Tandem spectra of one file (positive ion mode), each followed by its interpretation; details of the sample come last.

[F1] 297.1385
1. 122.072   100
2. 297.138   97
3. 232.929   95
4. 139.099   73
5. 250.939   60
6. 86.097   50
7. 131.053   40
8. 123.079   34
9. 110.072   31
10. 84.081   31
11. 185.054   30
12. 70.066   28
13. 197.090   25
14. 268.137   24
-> By mass alone: 139.099 C6H11N4+, 122.072 C6H8N3+, 110.072 C5H8N3+, 86.097 C5H12N+, 84.081 C5H10N+, 70.066 C4H8N+. Commonly read as 110.072 (histidine immonium), 86.097 (leucine or isoleucine immonium), 84.081 (lysine or pipecolate immonium), though other structures fit. Observed at 52 s.

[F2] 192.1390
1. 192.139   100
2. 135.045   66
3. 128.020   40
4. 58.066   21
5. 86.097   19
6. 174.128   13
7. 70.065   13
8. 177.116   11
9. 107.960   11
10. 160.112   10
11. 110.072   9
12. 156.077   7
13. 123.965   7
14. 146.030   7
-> Ion formula probably C12H18NO+. The call may need more than this one scan. Observed at 54 s.

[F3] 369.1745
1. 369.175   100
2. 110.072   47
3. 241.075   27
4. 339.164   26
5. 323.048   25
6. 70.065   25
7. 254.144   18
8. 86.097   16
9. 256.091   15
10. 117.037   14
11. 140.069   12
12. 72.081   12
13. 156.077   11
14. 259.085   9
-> C14H26N4NaO6+; most likely C14H26N4O6 as [M+Na]+. No structure assigned. Another ion of the same compound would help confirm this. (p = 0.74). Observed at 55 s.
Peaks:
- 70.065 C4H8N+
- 72.081 C4H10N+
- 86.097 C5H12N+
- 110.072 C5H8N3+
- 140.069 C5H11NNaO2+
- 156.077 C6H10N3O2+
- 256.091 C8H15N3NaO5+
- 339.164 C13H24N4NaO5+
- 369.175 C14H26N4NaO6+ precursor

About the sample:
Species: Mus musculus
Mass spectrometer: Q Exactive
Material: feces
Title: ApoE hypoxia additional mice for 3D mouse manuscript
